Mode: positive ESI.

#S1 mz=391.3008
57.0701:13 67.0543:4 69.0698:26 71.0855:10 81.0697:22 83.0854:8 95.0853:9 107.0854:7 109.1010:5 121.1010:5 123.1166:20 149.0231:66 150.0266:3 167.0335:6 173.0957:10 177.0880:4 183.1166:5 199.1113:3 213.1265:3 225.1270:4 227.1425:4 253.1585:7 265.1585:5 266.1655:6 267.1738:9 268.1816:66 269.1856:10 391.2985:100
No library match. No formula scored well. Fragments with one fitting formula: 123.1166 C9H15+, 121.1010 C9H13+, 109.1010 C8H13+, 107.0854 C8H11+, 95.0853 C7H11+, 83.0854 C6H11+, 81.0697 C6H9+, 71.0855 C5H11+, 69.0698 C5H9+, 67.0543 C5H7+, 57.0701 C4H9+. RT = 9.5 min

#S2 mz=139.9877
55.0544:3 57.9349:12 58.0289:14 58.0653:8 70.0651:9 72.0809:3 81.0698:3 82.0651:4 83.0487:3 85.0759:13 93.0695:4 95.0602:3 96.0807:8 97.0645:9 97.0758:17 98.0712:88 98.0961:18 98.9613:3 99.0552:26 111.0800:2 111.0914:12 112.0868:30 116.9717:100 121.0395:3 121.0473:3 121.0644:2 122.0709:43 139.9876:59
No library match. No formula scored well. RT = 9.5 min

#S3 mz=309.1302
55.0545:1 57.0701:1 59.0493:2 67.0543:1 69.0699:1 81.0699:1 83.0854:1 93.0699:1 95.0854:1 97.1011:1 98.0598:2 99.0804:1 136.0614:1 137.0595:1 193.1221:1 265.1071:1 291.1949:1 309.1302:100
Best ion formula, uncertain: C14H22NaO6+. RT = 9.5 min.
Peak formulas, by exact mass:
  309.1302: C14H22NaO6+ (precursor)
  193.1221: C12H17O2+
  137.0595: C8H9O2+
  99.0804: C6H11O+
  97.1011: C7H13+
  95.0854: C7H11+
  93.0699: C7H9+
  83.0854: C6H11+
  81.0699: C6H9+
  69.0699: C5H9+
  67.0543: C5H7+
  59.0493: C3H7O+
  57.0701: C4H9+
  55.0545: C4H7+

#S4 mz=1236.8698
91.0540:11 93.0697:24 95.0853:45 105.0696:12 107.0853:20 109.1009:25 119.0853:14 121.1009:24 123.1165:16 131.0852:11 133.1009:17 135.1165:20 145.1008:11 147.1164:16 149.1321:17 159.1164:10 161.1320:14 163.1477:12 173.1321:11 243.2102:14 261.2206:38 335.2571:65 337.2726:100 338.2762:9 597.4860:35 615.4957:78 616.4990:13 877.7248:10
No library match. No formula scored well. Fragments with one fitting formula: 173.1321 C13H17+, 163.1477 C12H19+, 161.1320 C12H17+, 159.1164 C12H15+, 149.1321 C11H17+, 147.1164 C11H15+, 145.1008 C11H13+, 135.1165 C10H15+, 133.1009 C10H13+, 131.0852 C10H11+, 123.1165 C9H15+, 121.1009 C9H13+, 119.0853 C9H11+, 109.1009 C8H13+, 107.0853 C8H11+, 105.0696 C8H9+, 95.0853 C7H11+, 93.0697 C7H9+, 91.0540 C7H7+. RT = 9.6 min

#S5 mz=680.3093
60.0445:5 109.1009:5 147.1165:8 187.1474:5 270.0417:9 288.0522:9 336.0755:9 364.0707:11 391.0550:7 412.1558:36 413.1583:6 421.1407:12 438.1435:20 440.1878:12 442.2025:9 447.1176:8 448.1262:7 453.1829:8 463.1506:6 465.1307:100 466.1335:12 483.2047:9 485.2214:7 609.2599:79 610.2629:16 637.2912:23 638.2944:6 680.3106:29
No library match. No formula scored well. Fragments with one fitting formula: 147.1165 C11H15+, 109.1009 C8H13+, 60.0445 C2H6NO+. RT = 9.6 min

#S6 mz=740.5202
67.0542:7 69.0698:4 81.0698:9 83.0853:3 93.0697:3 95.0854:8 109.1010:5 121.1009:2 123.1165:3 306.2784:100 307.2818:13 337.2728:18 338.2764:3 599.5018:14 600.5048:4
C41H75NO8P+; most likely C41H74NO8P as [M+H]+. No structure assigned. RT = 9.6 min.
Structure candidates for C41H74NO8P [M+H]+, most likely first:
  LNAPE 18:2/N-18:2, CCCCCC=CCC=CCCCCCCCC(=O)NCCOP(=O)(O)OCC(O)COC(=O)CCCCCCCC=CCC=CCCCCC, p=30%
  something else, p=70%
Peak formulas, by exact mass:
  599.5018: C39H67O4+
  337.2728: C21H37O3+
  306.2784: C20H36NO+
  109.1010: C8H13+
  95.0854: C7H11+
  81.0698: C6H9+
  69.0698: C5H9+
  67.0542: C5H7+

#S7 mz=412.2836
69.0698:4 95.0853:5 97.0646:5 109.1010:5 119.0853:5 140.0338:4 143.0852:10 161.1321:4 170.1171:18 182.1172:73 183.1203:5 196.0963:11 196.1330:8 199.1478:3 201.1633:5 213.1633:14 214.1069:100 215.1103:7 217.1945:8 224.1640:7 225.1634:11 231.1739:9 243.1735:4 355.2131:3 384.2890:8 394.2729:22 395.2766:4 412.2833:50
Ion formula C26H38NO3+; adduct and structure open. RT = 9.6 min.
Peak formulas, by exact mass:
  412.2833: C26H38NO3+ (precursor)
  394.2729: C26H36NO2+
  384.2890: C25H38NO2+
  231.1739: C16H23O+
  225.1634: C17H21+
  224.1640: C13H22NO2+
  217.1945: C16H25+
  213.1633: C16H21+
  201.1633: C15H21+
  196.1330: C11H18NO2+
  196.0963: C10H14NO3+
  182.1172: C10H16NO2+
  170.1171: C9H16NO2+
  143.0852: C11H11+
  119.0853: C9H11+
  109.1010: C8H13+
  97.0646: C6H9O+
  95.0853: C7H11+

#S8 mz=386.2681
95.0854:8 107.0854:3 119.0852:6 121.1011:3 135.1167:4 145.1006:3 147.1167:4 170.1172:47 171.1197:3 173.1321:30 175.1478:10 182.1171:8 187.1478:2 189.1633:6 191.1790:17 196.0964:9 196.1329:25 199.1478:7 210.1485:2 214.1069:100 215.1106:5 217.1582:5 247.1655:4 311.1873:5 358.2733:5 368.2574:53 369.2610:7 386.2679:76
C24H36NO3+; most likely C24H35NO3 as [M+H]+. No structure assigned. RT = 9.6 min.
Peak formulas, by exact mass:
  386.2679: C24H36NO3+ (precursor)
  368.2574: C24H34NO2+
  358.2733: C23H36NO2+
  217.1582: C15H21O+
  199.1478: C15H19+
  196.1329: C11H18NO2+
  196.0964: C10H14NO3+
  191.1790: C14H23+
  189.1633: C14H21+
  182.1171: C10H16NO2+
  175.1478: C13H19+
  173.1321: C13H17+
  170.1172: C9H16NO2+
  147.1167: C11H15+
  119.0852: C9H11+
  95.0854: C7H11+

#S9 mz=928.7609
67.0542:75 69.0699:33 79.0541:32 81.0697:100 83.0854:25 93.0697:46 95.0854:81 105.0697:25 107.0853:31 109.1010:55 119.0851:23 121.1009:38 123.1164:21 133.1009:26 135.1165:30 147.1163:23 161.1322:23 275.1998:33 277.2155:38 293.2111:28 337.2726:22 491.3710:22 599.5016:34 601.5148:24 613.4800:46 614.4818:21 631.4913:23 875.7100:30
Best ion formula, uncertain: C57H102NO8+. RT = 9.6 min.
Peak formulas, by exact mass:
  875.7100: C57H95O6+
  631.4913: C39H67O6+
  613.4800: C39H65O5+
  599.5016: C39H67O4+
  491.3710: C30H51O5+
  337.2726: C21H37O3+
  293.2111: C18H29O3+
  277.2155: C18H29O2+
  275.1998: C18H27O2+
  161.1322: C12H17+
  147.1163: C11H15+
  135.1165: C10H15+
  133.1009: C10H13+
  123.1164: C9H15+
  121.1009: C9H13+
  119.0851: C9H11+
  109.1010: C8H13+
  107.0853: C8H11+
  105.0697: C8H9+
  95.0854: C7H11+
  93.0697: C7H9+
  83.0854: C6H11+
  81.0697: C6H9+
  79.0541: C6H7+
  69.0699: C5H9+
  67.0542: C5H7+

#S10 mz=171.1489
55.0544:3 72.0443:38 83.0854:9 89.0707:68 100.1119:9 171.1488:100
C9H19N2O+; most likely C9H18N2O as [M+H]+. No structure assigned. RT = 9.7 min.
Structure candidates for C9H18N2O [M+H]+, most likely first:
  3-Cyclohexyl-1,1-dimethylurea, CN(C)C(=O)NC1CCCCC1, p=28%
  something else, p=72%
Peak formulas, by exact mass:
  171.1488: C9H19N2O+ (precursor)
  100.1119: C6H14N+
  89.0707: C3H9N2O+
  83.0854: C6H11+
  72.0443: C3H6NO+
  55.0544: C4H7+

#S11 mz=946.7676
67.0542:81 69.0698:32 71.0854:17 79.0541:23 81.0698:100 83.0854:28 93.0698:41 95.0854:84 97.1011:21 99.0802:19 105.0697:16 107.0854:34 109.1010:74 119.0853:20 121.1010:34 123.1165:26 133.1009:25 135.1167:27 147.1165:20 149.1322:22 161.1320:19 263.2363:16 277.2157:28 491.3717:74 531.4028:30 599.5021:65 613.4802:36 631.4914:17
Best ion formula, uncertain: C57H104NO9+. RT = 9.7 min.
Peak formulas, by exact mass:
  631.4914: C39H67O6+
  613.4802: C39H65O5+
  599.5021: C39H67O4+
  531.4028: C33H55O5+
  491.3717: C30H51O5+
  277.2157: C18H29O2+
  263.2363: C18H31O+
  161.1320: C12H17+
  149.1322: C11H17+
  147.1165: C11H15+
  135.1167: C10H15+
  133.1009: C10H13+
  123.1165: C9H15+
  121.1010: C9H13+
  119.0853: C9H11+
  109.1010: C8H13+
  107.0854: C8H11+
  105.0697: C8H9+
  99.0802: C6H11O+
  97.1011: C7H13+
  95.0854: C7H11+
  93.0698: C7H9+
  83.0854: C6H11+
  81.0698: C6H9+
  79.0541: C6H7+
  71.0854: C5H11+
  69.0698: C5H9+
  67.0542: C5H7+

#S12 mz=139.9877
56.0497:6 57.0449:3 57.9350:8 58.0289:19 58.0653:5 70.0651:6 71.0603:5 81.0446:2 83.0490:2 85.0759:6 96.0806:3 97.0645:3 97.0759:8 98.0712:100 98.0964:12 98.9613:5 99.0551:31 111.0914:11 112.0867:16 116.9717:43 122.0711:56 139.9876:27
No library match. No formula scored well. RT = 9.7 min

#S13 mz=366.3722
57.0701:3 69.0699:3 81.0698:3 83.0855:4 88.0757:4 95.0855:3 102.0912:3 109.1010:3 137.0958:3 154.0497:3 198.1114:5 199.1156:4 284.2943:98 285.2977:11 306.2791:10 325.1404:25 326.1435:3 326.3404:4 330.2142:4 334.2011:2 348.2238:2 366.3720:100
Best ion formula, uncertain: C24H48NO+. RT = 9.7 min.
Peak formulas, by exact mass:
  366.3720: C24H48NO+ (precursor)
  284.2943: C18H38NO+

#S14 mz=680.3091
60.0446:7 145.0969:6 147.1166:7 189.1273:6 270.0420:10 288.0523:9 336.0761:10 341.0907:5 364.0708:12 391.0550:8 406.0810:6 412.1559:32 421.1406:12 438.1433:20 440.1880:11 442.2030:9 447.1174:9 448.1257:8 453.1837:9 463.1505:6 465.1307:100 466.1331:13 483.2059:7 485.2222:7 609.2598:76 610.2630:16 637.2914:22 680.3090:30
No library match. No formula scored well. Fragments with one fitting formula: 147.1166 C11H15+, 145.0969 C6H13N2O2+, 60.0446 C2H6NO+. RT = 9.7 min

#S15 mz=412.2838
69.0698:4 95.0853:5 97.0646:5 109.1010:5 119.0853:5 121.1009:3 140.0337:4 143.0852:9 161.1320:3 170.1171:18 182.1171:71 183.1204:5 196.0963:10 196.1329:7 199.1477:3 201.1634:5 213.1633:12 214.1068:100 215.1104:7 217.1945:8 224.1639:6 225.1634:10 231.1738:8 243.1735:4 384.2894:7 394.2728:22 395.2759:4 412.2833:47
Ion formula C26H38NO3+; adduct and structure open. Class: Prenol lipids. RT = 9.8 min.
Peak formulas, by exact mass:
  412.2833: C26H38NO3+ (precursor)
  394.2728: C26H36NO2+
  384.2894: C25H38NO2+
  231.1738: C16H23O+
  225.1634: C17H21+
  224.1639: C13H22NO2+
  217.1945: C16H25+
  213.1633: C16H21+
  201.1634: C15H21+
  196.1329: C11H18NO2+
  196.0963: C10H14NO3+
  182.1171: C10H16NO2+
  170.1171: C9H16NO2+
  143.0852: C11H11+
  119.0853: C9H11+
  109.1010: C8H13+
  97.0646: C6H9O+
  95.0853: C7H11+

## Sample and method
Sample origin: Alternaria
Mass spectrometer: Q Exactive
Preparation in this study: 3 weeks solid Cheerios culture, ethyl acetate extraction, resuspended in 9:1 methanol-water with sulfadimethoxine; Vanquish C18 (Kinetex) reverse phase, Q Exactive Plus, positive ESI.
Material: fungal culture extract
Extract: ethyl acetate
Method: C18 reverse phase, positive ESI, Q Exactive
Time: 3 weeks
Title: Chemical and Genetic Fungal Diversity
